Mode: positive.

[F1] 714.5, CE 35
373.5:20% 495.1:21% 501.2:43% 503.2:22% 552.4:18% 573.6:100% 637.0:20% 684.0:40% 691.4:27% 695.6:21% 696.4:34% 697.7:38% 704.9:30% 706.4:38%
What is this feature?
Tentatively the lipid HexCer 34:1;O4 (C40H77NO10, [M+H-H2O]+). RT 31.0 min.

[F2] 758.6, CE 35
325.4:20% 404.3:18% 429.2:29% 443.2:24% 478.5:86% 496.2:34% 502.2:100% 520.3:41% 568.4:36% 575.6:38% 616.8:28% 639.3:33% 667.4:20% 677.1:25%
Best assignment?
Ion formula probably C42H81NO8P+. This scan alone may not settle the call. RT 31.0 min.

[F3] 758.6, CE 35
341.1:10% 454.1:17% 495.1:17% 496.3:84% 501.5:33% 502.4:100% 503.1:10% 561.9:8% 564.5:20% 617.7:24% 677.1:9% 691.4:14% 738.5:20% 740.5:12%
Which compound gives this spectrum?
Ion formula probably C42H81NO8P+. This scan alone may not settle the call. RT 31.1 min.

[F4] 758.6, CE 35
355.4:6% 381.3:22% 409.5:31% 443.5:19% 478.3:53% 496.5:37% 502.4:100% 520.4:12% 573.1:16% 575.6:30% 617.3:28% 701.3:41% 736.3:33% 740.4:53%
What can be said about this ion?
Ion formula probably C42H81NO8P+. This scan alone may not settle the call. RT 31.3 min.

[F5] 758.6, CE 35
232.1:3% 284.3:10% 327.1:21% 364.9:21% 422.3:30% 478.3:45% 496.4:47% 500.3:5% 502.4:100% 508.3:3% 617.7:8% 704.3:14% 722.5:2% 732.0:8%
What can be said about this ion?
Ion formula probably C42H81NO8P+. Confidence 0.67. RT 32.2 min.

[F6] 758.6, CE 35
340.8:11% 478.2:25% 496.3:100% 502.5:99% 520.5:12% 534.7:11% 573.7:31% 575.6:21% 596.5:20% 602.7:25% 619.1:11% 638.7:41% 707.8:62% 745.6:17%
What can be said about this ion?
Tentatively the lipid PC 34:2 (C42H80NO8P, [M+H]+). RT 31.1 min.

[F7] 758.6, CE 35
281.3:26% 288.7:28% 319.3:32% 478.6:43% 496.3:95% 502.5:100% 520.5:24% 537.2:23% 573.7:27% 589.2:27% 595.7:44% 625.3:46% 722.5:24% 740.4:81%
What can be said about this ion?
Ion formula probably C42H81NO8P+. This scan alone may not settle the call. RT 30.8 min.

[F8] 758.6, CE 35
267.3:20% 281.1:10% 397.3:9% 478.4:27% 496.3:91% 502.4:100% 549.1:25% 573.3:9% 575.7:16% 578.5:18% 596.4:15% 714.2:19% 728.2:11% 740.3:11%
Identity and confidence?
Ion formula probably C42H81NO8P+. Confidence 0.66. RT 31.6 min.

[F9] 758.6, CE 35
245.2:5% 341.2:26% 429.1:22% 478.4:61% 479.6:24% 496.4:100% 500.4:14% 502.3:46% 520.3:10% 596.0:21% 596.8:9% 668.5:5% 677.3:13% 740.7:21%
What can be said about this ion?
Ion formula probably C42H81NO8P+. This scan alone may not settle the call. RT 31.0 min.

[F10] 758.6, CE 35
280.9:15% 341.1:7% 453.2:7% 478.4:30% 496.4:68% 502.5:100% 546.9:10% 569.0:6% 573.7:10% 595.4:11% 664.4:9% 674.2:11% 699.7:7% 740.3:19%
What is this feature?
C42H81NO8P+; most likely C42H80NO8P as [M+H]+. No structure assigned. This scan alone may not settle the call. Confidence 0.84. RT 31.3 min.

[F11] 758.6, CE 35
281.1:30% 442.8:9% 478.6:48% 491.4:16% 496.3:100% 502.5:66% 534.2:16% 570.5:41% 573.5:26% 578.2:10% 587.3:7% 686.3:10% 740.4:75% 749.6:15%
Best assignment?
Ion formula probably C42H81NO8P+. This scan alone may not settle the call. RT 30.9 min.

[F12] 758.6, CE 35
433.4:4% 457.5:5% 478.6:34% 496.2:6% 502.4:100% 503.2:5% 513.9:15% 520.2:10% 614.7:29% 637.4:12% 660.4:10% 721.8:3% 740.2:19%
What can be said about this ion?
Tentatively the lipid PC 34:2 (C42H80NO8P, [M+H]+). RT 32.1 min.

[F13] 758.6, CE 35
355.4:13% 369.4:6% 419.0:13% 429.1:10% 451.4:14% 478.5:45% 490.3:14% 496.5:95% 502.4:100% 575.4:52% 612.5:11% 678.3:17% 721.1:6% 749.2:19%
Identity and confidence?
Ion formula probably C42H81NO8P+. This scan alone may not settle the call. RT 30.9 min.

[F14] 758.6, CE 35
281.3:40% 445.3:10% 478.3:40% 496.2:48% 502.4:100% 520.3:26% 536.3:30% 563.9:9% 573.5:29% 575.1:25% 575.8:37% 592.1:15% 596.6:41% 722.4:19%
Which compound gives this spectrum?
Ion formula probably C42H81NO8P+. RT 31.9 min.

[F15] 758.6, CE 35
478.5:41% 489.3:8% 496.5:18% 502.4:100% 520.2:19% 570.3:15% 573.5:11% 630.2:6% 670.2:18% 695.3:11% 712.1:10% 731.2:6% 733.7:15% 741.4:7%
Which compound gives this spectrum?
C42H81NO8P+; most likely C42H80NO8P as [M+H]+. No structure assigned. This scan alone may not settle the call. Confidence 0.84. RT 31.4 min.

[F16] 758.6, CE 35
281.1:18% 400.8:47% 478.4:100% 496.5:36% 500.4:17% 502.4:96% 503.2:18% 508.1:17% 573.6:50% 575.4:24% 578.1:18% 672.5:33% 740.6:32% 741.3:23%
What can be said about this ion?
Ion formula probably C42H81NO8P+. This scan alone may not settle the call. Confidence 0.70. RT 31.0 min.

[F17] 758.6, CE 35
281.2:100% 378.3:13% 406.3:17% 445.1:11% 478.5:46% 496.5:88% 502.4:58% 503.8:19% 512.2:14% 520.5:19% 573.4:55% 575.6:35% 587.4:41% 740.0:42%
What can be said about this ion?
Ion formula probably C42H81NO8P+. This scan alone may not settle the call. RT 30.8 min.

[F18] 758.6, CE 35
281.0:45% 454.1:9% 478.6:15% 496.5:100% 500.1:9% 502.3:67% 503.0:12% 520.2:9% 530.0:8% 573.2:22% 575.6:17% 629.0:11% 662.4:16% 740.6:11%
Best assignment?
Ion formula probably C42H81NO8P+. RT 31.3 min.

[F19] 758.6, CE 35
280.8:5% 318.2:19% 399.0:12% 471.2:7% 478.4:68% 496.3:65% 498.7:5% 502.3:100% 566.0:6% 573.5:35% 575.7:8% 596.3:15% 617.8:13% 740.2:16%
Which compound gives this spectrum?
Tentatively the lipid PC 34:2 (C42H80NO8P, [M+H]+). Confidence 0.61. RT 31.4 min.

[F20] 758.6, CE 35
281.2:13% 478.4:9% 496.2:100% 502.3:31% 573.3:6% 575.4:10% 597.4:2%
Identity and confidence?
Ion formula probably C42H81NO8P+. RT 32.3 min.

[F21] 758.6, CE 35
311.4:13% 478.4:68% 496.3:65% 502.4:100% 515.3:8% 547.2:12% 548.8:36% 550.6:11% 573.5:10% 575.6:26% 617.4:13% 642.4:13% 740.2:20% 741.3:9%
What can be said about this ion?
Ion formula probably C42H81NO8P+. This scan alone may not settle the call. RT 31.2 min.

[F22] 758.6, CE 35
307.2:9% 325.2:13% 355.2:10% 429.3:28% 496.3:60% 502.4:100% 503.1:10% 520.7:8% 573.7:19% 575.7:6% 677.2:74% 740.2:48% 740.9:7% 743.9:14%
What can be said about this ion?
Ion formula probably C42H81NO8P+. RT 31.4 min.

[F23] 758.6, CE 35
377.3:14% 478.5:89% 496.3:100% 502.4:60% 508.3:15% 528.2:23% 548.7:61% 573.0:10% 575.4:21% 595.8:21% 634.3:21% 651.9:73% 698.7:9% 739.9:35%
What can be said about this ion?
Ion formula probably C42H81NO8P+. This scan alone may not settle the call. RT 30.9 min.

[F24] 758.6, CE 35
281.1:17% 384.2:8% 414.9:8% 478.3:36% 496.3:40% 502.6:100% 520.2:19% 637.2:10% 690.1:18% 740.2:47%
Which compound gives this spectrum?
Ion formula probably C42H81NO8P+. This scan alone may not settle the call. RT 30.8 min.

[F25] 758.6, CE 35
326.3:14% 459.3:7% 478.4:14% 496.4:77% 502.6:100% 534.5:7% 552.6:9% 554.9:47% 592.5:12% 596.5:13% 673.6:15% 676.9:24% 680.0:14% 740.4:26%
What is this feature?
Ion formula probably C42H81NO8P+. This scan alone may not settle the call. RT 31.1 min.

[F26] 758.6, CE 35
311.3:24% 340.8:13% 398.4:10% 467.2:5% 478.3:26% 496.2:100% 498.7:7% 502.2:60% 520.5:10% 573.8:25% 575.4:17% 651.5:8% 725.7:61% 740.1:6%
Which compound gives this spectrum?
Ion formula probably C42H81NO8P+. RT 32.2 min.

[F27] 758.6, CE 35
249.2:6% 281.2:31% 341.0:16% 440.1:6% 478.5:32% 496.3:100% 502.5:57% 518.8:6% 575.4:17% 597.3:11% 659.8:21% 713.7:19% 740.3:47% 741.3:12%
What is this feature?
Ion formula probably C42H81NO8P+. This scan alone may not settle the call. RT 30.7 min.

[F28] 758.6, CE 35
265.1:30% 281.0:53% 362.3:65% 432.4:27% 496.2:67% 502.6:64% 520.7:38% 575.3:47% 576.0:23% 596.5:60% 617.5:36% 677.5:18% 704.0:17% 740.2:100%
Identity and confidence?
Ion formula probably C42H81NO8P+. RT 30.7 min.

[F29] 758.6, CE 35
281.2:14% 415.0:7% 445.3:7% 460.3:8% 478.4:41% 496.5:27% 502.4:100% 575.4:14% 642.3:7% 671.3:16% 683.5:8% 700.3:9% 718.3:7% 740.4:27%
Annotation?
C42H81NO8P+; most likely C42H80NO8P as [M+H]+. No structure assigned. This scan alone may not settle the call. Confidence 0.84. RT 31.2 min.

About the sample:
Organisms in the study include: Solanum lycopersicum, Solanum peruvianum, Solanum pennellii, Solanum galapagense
Mass spectrometer: LTQ-FT (Thermo Fisher Scientific)
Sample metadata: cultivar: LA3858; tissue: fruit; organism: Solanum peruvianum
Project: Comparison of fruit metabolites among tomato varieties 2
